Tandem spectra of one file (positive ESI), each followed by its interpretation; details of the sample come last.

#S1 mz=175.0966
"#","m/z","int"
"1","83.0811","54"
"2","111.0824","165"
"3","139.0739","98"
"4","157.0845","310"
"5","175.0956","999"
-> Likely Suberic acid, O=C(O)CCCCCCC(=O)O (C8H14O4, [M+H]+). Likely class: Fatty Acyls. Retention 159 s.
Candidates for C8H14O4 [M+H]+, with the chance of each: Suberic acid, O=C(O)CCCCCCC(=O)O 79%; other 21%
Annotated peaks: 139.0739 = C8H11O2+ (loss of 2 H2O); 157.0845 = C8H13O3+ (loss of H2O); 175.0956 = C8H15O4+ precursor

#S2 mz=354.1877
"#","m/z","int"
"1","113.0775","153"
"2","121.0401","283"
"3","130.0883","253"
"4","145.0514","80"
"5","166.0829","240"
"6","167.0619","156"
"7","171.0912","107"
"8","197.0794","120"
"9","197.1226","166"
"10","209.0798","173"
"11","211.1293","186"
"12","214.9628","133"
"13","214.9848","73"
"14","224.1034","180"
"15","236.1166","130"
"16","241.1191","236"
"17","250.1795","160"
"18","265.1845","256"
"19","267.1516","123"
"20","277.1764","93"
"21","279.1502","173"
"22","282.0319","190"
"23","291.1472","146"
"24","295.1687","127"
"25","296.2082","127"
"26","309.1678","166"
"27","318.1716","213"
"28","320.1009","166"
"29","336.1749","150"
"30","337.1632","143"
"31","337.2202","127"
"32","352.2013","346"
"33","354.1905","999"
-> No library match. Formula: undetermined. Precursor loses NH3 to 337.1632, CH3NO to 309.1678. Retention 161 s.

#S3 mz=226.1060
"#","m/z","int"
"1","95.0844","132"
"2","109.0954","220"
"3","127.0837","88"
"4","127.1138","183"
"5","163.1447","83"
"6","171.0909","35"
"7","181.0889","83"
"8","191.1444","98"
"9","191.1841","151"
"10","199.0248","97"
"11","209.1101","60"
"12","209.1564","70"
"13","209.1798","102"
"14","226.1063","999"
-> Composition C9H17NNaO4+; not identified further. Another ion of the same compound would help confirm this. Retention 157 s.

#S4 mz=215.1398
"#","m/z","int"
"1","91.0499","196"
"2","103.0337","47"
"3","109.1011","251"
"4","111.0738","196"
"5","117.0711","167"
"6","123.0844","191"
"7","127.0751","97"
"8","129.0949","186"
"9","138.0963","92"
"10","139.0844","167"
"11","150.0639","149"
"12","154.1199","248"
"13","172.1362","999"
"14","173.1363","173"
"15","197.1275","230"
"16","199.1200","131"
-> Composition C10H19N2O3+; not identified further. This scan alone may not settle the call. Some main peaks are unassigned, so the spectrum may be mixed. Retention 153 s.

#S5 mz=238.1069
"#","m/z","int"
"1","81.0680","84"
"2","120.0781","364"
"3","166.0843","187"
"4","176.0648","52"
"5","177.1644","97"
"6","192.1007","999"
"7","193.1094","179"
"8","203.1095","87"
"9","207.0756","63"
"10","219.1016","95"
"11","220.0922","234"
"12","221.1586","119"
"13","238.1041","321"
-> Likely formula C12H15NO4 ([M+H]+, ion C12H16NO4+). This scan alone may not settle the call. Retention 168 s.
Candidates for C12H15NO4 [M+H]+, with the chance of each: N-lactoyl-phenylalanine, CC(O)C(=O)NC(Cc1ccccc1)C(=O)O 31%; 3-hydroxypropionyl phenylalanine, O=C(CCO)NC(Cc1ccccc1)C(=O)O 10%; 2-[(2-methoxyacetyl)amino]-3-phenylpropanoic acid, COCC(=O)NC(Cc1ccccc1)C(=O)O 4%; other 55%
Annotated peaks: 192.1007 = C11H14NO2+ (loss of CH2O2)

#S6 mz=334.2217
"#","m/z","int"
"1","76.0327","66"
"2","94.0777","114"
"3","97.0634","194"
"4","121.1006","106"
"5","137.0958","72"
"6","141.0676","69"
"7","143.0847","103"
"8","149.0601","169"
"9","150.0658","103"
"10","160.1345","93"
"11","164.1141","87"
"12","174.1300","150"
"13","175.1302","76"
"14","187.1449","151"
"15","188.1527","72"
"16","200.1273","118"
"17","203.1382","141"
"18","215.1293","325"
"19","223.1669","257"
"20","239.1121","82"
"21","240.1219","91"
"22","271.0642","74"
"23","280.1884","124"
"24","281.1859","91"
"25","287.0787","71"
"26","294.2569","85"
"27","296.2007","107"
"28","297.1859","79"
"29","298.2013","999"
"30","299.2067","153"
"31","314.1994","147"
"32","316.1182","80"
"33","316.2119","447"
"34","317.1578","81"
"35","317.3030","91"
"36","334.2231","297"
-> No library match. Ranked ion formulas (unconfirmed): C16H32NO6+ (score 0.88, explains 61%). Top candidate: [M+H]+ of C16H31NO6. If C16H32NO6+: fragments: 316.2119 C16H30NO5+, 298.2013 C16H28NO4+, 280.1884 C16H26NO3+, 200.1273 C10H18NO3+, 149.0601 C9H9O2+, 143.0847 C11H11+, 137.0958 C9H13O+, 121.1006 C9H13+, 97.0634 C6H9O+. Precursor loses H2O to 316.2119, 2 H2O to 298.2013, 3 H2O to 280.1884. Retention 158 s.

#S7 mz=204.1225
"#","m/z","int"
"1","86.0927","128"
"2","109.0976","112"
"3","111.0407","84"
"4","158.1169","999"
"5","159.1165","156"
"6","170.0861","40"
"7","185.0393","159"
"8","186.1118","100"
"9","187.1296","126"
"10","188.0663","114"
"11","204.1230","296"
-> Composition C9H18NO4+; not identified further. Likely class: Carboxylic acids and derivatives. This scan alone may not settle the call. Retention 158 s.
Annotated peaks: 158.1169 = C8H16NO2+ (loss of CH2O2); 186.1118 = C9H16NO3+ (loss of H2O); 204.1230 = C9H18NO4+ precursor

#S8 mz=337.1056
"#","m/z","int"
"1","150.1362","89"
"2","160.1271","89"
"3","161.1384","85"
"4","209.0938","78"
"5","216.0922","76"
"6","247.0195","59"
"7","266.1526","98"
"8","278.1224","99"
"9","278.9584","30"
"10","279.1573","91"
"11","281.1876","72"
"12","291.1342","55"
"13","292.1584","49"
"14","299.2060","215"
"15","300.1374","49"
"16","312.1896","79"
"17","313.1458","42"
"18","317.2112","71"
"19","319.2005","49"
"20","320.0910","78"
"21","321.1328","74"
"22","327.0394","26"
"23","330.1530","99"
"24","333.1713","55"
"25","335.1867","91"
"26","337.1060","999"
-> Tentative composition C18H18NaO5+. Another ion of the same compound would help confirm this. Retention 156 s.

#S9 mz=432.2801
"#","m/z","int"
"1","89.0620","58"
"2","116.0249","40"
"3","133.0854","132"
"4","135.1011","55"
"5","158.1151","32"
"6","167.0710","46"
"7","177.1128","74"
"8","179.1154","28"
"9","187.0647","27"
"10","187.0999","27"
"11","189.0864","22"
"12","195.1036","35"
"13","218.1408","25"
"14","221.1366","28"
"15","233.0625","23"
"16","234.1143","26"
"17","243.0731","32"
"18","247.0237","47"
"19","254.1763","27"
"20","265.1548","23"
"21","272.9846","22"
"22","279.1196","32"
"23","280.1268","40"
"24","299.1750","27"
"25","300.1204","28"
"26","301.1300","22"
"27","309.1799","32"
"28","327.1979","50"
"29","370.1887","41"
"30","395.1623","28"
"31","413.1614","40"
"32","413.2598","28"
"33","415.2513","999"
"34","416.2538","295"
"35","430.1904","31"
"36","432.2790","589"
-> Likely Nonaethylene glycol, OCCOCCOCCOCCOCCOCCOCCOCCOCCO (C18H38O10, [M+NH4]+). Retention 155 s.
Candidates for C18H38O10 [M+NH4]+, with the chance of each: Nonaethylene glycol, OCCOCCOCCOCCOCCOCCOCCOCCOCCO 80%; other 20%
Annotated peaks: 133.0854 = C6H13O3+; 135.1011 = C6H15O3+; 167.0710 = C9H11O3+; 177.1128 = C8H17O4+; 415.2513 = C18H39O10+ (loss of NH3); 432.2790 = C18H42NO10+ precursor

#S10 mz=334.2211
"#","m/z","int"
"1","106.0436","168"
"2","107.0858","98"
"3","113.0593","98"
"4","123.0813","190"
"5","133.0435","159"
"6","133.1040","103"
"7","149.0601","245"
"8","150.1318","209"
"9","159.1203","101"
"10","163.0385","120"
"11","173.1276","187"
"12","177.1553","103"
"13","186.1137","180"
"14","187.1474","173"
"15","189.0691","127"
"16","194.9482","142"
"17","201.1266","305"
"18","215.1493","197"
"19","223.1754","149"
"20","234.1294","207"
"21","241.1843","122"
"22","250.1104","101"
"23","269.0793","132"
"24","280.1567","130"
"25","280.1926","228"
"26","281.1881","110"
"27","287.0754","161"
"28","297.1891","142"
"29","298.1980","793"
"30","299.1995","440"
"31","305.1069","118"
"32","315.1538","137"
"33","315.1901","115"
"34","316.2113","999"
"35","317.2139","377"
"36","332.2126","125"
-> Tentative composition C16H32NO6+. Some main peaks are unassigned, so the spectrum may be mixed. Retention 161 s.

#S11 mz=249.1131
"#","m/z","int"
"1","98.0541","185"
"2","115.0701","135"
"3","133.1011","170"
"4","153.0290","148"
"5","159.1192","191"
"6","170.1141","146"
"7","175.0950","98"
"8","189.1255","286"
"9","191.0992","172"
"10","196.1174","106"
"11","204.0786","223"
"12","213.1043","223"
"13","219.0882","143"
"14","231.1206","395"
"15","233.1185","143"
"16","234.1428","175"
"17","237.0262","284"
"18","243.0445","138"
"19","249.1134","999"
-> Tentative composition C14H17O4+. This scan alone may not settle the call. Some main peaks are unassigned, so the spectrum may be mixed. Retention 152 s.

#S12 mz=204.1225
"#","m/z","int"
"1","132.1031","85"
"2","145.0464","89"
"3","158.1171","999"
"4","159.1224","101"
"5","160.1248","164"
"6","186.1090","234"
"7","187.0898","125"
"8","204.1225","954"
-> Composition C9H18NO4+; not identified further. This scan alone may not settle the call. Retention 155 s.
Annotated peaks: 158.1171 = C8H16NO2+ (loss of CH2O2); 204.1225 = C9H18NO4+ precursor

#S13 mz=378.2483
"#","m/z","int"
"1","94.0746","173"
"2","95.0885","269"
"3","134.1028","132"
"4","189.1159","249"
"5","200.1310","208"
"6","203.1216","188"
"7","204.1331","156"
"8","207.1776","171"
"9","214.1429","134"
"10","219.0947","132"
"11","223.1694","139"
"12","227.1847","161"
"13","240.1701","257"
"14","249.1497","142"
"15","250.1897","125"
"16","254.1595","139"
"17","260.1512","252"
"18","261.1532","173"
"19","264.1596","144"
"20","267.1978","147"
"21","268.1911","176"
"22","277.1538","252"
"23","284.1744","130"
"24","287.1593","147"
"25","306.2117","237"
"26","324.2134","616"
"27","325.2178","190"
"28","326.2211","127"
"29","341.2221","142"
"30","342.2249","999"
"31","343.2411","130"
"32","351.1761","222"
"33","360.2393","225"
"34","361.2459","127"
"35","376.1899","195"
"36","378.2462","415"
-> Tentative composition C18H36NO7+. Retention 162 s.

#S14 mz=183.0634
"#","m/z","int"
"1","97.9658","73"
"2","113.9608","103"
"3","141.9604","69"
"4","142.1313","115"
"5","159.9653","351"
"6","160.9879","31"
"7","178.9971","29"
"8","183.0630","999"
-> Likely inorganic or metal-containing ion. Retention 164 s.

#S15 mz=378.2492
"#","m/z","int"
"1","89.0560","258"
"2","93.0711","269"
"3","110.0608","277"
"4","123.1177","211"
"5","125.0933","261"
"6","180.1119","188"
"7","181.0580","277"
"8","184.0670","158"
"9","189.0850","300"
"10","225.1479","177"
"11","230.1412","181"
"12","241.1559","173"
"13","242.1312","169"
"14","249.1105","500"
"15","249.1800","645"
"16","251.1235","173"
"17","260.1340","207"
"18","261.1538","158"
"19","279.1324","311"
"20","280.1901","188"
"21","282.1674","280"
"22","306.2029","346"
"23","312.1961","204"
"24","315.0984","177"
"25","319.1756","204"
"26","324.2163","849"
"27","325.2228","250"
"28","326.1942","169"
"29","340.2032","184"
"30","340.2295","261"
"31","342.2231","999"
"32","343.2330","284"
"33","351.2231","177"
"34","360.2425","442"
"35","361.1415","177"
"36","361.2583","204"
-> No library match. Formula: undetermined. Precursor loses 3 H2O to 324.2163, C3H9N to 319.1756. Fragments with one fitting formula: 123.1177 C9H15+, 110.0608 C6H8NO+. Retention 163 s.

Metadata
Sample origin: Homo sapiens
Instrument: maXis
Preparation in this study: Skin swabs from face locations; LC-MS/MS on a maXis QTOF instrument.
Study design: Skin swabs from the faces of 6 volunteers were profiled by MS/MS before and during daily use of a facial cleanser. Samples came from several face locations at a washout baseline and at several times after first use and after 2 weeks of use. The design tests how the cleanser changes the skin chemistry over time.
Time: day 14, 88 hours after use
Treatment: Colgate facial cleanser
Material: facial skin swab
Title: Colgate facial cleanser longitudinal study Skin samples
